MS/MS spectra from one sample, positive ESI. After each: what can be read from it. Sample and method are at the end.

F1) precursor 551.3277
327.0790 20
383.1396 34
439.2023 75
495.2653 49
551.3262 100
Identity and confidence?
Tentatively bis(2,4-ditert-butylphenyl) phenyl phosphate, CC(C)(C)c1ccc(OP(=O)(Oc2ccccc2)Oc2ccc(C(C)(C)C)cc2C(C)(C)C)c(C(C)(C)C)c1 (C34H47O4P, [M+H]+). Class: Organic phosphoric acids and derivatives. RT = 5.6 min.
Fragment ions: 327.0790: C18H16O4P+ | 383.1396: C22H24O4P+ | 439.2023: C26H32O4P+ | 495.2653: C30H40O4P+ loss of C4H8 | 551.3262: C34H48O4P+ (precursor)
Structure candidates for C34H47O4P [M+H]+, most likely first: bis(2,4-ditert-butylphenyl) phenyl phosphate, CC(C)(C)c1ccc(OP(=O)(Oc2ccccc2)Oc2ccc(C(C)(C)C)cc2C(C)(C)C)c(C(C)(C)C)c1: 55% | not listed: 45%

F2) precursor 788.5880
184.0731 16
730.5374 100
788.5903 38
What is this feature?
Tentative composition C42H83N3O8P+. RT = 5.6 min.
Fragment ions: 730.5374: C40H77NO8P+ loss of C2H6N2 | 788.5903: C42H83N3O8P+ (precursor)
Structure candidates for C42H82N3O8P [M+H]+, most likely first: CCCCCCCCCCCCCCCC(=O)OCC(COP(=O)([O-])OCC[N+](C)(C)C)OC(=O)CCCCCCCCCCCCC1(CCCC)N=N1: 14% | CCCCCCCCCCCCCCCCCC(=O)OCC(COP(=O)([O-])OCC[N+](C)(C)C)OC(=O)CCCCCCCCCCC1(CCCC)N=N1: 5% | CCCCCCCCCCCCCCCCCC(=O)OCC(COP(=O)([O-])OCC[N+](C)(C)C)OC(=O)CCCCC1(CCCCCCCCCC)N=N1: 3% | not listed: 78%

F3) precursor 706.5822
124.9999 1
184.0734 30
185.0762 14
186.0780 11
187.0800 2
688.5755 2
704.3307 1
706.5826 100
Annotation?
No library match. Tentative formulas, best first: C38H81N3O6P+ (score 0.26, explains 84%). RT = 5.8 min

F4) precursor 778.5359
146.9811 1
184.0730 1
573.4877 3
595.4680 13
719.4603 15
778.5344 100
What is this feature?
Tentative composition C42H78NNaO8P+. Class: Glycerophospholipids. RT = 5.7 min.
Fragment ions: 146.9811: C2H5NaO4P+ | 719.4603: C39H69NaO8P+ loss of C3H9N | 778.5344: C42H78NNaO8P+ (precursor)

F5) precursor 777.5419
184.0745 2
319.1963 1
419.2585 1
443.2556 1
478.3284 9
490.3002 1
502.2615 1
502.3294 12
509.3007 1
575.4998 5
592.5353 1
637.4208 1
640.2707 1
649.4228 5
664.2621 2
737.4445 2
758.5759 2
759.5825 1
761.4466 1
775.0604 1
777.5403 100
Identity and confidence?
Tentatively the lipid PS 34:2 (C40H74NO10P, [M+NH4]+). This scan alone may not settle the call. RT = 6.3 min.
Fragment ions: 478.3284: C24H49NO6P+ | 502.3294: C26H49NO6P+ | 509.3007: C23H46N2O8P+ | 637.4208: C31H62N2O9P+ | 777.5403: C40H78N2O10P+ (precursor)

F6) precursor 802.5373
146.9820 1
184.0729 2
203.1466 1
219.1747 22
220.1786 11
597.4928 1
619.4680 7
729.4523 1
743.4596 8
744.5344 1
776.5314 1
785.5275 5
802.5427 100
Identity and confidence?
C44H78NNaO8P+; most likely C44H78NO8P as [M+Na]+. No structure assigned. RT = 5.5 min.
Fragment ions: 219.1747: C15H23O+ | 743.4596: C41H69NaO8P+ loss of C3H9N | 802.5427: C44H78NNaO8P+ (precursor)

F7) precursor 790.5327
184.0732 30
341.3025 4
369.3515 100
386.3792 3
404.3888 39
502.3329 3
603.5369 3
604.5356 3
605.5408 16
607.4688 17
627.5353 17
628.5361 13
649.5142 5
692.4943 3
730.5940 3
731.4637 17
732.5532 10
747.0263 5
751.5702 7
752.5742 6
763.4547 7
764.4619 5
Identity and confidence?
Tentative composition C43H78NNaO8P+. Class: Glycerophospholipids. RT = 5.9 min.
Fragment ions: 649.5142: C41H70NaO4+ | 731.4637: C40H69NaO8P+ loss of C3H9N

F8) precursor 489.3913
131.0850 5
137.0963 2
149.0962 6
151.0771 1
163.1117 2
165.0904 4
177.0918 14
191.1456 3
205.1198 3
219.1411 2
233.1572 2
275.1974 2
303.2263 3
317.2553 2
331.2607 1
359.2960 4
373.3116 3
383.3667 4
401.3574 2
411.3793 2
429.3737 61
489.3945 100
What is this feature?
Ion formula C31H53O4+; adduct and structure open. This scan alone may not settle the call. RT = 5.7 min.
Fragment ions: 131.0850: C10H11+ | 137.0963: C9H13O+ | 149.0962: C10H13O+ | 165.0904: C10H13O2+ | 177.0918: C11H13O2+ | 359.2960: C24H39O2+ | 373.3116: C25H41O2+ | 383.3667: C28H47+ | 429.3737: C29H49O2+ loss of C2H4O2 | 489.3945: C31H53O4+ (precursor)

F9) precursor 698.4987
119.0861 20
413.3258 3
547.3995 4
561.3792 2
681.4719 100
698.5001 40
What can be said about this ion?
Tentative composition C42H68NO7+. RT = 6.1 min.
Fragment ions: 119.0861: C9H11+ | 547.3995: C33H55O6+ | 681.4719: C42H65O7+ loss of NH3 | 698.5001: C42H68NO7+ (precursor)
Structure candidates for C42H64O7 [M+NH4]+, most likely first: CCCCCCCCCCCCCCCCCC(=O)OCC(O)C1OC(c2ccc(C)c(C)c2)OC2COC(c3ccc(C)c(C)c3)OC21: 14% | not listed: 86%

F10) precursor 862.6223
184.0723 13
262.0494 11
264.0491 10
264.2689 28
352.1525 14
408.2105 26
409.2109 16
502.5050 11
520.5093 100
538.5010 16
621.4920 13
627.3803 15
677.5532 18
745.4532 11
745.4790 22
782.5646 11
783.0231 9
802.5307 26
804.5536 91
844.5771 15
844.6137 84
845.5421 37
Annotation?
C46H88NO13+; most likely C46H87NO13 as [M+H]+. No structure assigned. Class: Sphingolipids. RT = 5.9 min.
Fragment ions: 184.0723: C9H12O4+• | 264.0491: C12H10NO6+ | 264.2689: C18H34N+ | 408.2105: C29H28O2+• | 409.2109: C21H31NO7+• | 520.5093: C34H66NO2+ | 621.4920: C34H69O9+ | 677.5532: C38H77O9+ | 782.5646: C40H80NO13+ loss of C6H8 | 804.5536: C42H78NO13+ loss of C4H10 | 844.6137: C46H86NO12+ loss of H2O

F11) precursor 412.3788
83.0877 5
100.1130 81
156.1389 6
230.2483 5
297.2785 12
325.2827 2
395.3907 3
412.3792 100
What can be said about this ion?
C25H50NO3+; most likely C25H49NO3 as [M+H]+. No structure assigned. RT = 5.2 min.
Fragment ions: 100.1130: C6H14N+ | 156.1389: C9H18NO+ | 230.2483: C14H32NO+ | 297.2785: C19H37O2+ | 412.3792: C25H50NO3+ (precursor)
Structure candidates for C25H49NO3 [M+H]+, most likely first: 2-(octadecanoylamino)heptanoic acid, CCCCCCCCCCCCCCCCCC(=O)NC(CCCCC)C(=O)O: 45% | not listed: 55%

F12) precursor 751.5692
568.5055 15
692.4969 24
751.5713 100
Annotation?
[M+Na]+ of SM 36:2;O2, C41H81N2O6P. RT = 6.0 min.
Fragment ions: 692.4969: C38H72NNaO6P+ loss of C3H9N | 751.5713: C41H81N2NaO6P+ (precursor)

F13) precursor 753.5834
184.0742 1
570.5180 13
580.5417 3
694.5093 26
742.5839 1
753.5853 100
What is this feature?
Tentative composition C41H83N2NaO6P+. RT = 6.5 min

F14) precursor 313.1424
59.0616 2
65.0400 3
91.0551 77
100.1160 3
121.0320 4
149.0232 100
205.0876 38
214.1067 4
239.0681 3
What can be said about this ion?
Likely Benzyl butyl phthalate, CCCCOC(=O)c1ccccc1C(=O)OCc1ccccc1 or a close isomer (C19H20O4, [M+H]+). Class: Benzene and substituted derivatives. RT = 5.4 min.
Fragment ions: 91.0551: C7H7+ | 149.0232: C8H5O3+ | 205.0876: C12H13O3+
Structure candidates for C19H20O4 [M+H]+, most likely first: Benzyl butyl phthalate, CCCCOC(=O)c1ccccc1C(=O)OCc1ccccc1: 45% | not listed: 55%

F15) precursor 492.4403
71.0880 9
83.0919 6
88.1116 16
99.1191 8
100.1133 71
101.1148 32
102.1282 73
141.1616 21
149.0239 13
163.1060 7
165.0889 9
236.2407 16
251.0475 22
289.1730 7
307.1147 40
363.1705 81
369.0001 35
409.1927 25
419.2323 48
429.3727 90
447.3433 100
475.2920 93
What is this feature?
Tentative composition C31H58NO3+. RT = 5.5 min

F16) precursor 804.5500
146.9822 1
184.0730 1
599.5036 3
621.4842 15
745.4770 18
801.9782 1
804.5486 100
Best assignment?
C44H80NNaO8P+; most likely C44H80NO8P as [M+Na]+. No structure assigned. RT = 6.0 min.
Fragment ions: 146.9822: C2H5NaO4P+ | 745.4770: C41H71NaO8P+ loss of C3H9N | 804.5486: C44H80NNaO8P+ (precursor)

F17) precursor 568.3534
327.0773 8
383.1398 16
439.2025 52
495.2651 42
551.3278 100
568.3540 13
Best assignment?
C34H51NO4P+; most likely C34H47O4P as [M+NH4]+. No structure assigned. RT = 5.6 min.
Fragment ions: 327.0773: C18H16O4P+ | 383.1398: C22H24O4P+ | 439.2025: C26H32O4P+ | 495.2651: C30H40O4P+ loss of C4H11N | 551.3278: C34H48O4P+ loss of NH3 | 568.3540: C34H51NO4P+ (precursor)
Structure candidates for C34H47O4P [M+NH4]+, most likely first: bis(2,4-ditert-butylphenyl) phenyl phosphate, CC(C)(C)c1ccc(OP(=O)(Oc2ccccc2)Oc2ccc(C(C)(C)C)cc2C(C)(C)C)c(C(C)(C)C)c1: 22% | CC(C)(C)c1ccc(OP(=O)(Oc2ccc(C(C)(C)C)cc2)Oc2ccc(C(C)(C)C)cc2C(C)(C)C)cc1 (in silico): 12% | not listed: 66%

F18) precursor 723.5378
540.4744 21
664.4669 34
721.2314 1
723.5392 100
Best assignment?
Tentatively the lipid SM 34:2;O2 (C39H77N2O6P, [M+Na]+). RT = 5.2 min.
Fragment ions: 664.4669: C36H68NNaO6P+ loss of C3H9N | 723.5392: C39H77N2NaO6P+ (precursor)

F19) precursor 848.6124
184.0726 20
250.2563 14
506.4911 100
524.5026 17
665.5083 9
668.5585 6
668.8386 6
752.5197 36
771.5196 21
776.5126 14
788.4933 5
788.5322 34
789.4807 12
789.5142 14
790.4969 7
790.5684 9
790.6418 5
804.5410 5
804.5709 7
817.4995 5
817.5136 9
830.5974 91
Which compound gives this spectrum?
C45H86NO13+; most likely C45H85NO13 as [M+H]+. No structure assigned. RT = 5.5 min.
Fragment ions: 184.0726: C9H12O4+• | 506.4911: C33H64NO2+ | 524.5026: C33H66NO3+ | 752.5197: C38H74NO13+ loss of C7H12 | 776.5126: C40H74NO13+ loss of C5H12 | 788.5322: C42H76O13+• | 790.5684: C42H80NO12+ loss of C3H6O | 830.5974: C45H84NO12+ loss of H2O

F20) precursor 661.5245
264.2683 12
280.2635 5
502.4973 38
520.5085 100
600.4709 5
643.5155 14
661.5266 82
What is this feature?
Likely the lipid PE-Cer 34:1;O2 (C36H73N2O6P, [M+H]+). RT = 5.9 min.
Fragment ions: 264.2683: C18H34N+ | 280.2635: C18H34NO+ | 502.4973: C34H64NO+ | 520.5085: C34H66NO2+ | 643.5155: C36H72N2O5P+ loss of H2O | 661.5266: C36H74N2O6P+ (precursor)

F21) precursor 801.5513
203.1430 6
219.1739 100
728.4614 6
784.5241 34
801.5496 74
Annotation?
Tentatively Irganox 3114, CC(C)(C)c1cc(Cn2c(=O)n(Cc3cc(C(C)(C)C)c(O)c(C(C)(C)C)c3)c(=O)n(Cc3cc(C(C)(C)C)c(O)c(C(C)(C)C)c3)c2=O)cc(C(C)(C)C)c1O (C48H69N3O6, [M+NH4]+). RT = 5.5 min.
Fragment ions: 203.1430: C14H19O+ | 219.1739: C15H23O+ | 728.4614: C44H62N3O6+ loss of C4H11N | 784.5241: C48H70N3O6+ loss of NH3 | 801.5496: C48H73N4O6+ (precursor)
Structure candidates for C48H69N3O6 [M+NH4]+, most likely first: Irganox 3114, CC(C)(C)c1cc(Cn2c(=O)n(Cc3cc(C(C)(C)C)c(O)c(C(C)(C)C)c3)c(=O)n(Cc3cc(C(C)(C)C)c(O)c(C(C)(C)C)c3)c2=O)cc(C(C)(C)C)c1O: 66% | not listed: 34%

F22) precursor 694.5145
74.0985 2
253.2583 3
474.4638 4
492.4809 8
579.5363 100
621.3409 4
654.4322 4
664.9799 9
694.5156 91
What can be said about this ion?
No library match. Tentative formulas, best first: C40H73NO6P+ (score 0.20, explains 53%). RT = 5.1 min

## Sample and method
Source: Homo sapiens
Sample: method: reversed-phase LC-MS, positive mode, QTOF; material: plasma; clinical group: healthy control; treatment: peak exercise
Dataset: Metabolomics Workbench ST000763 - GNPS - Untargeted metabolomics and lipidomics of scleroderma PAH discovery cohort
Keywords: Metabolomics Workbench, ST000763, MS analysis
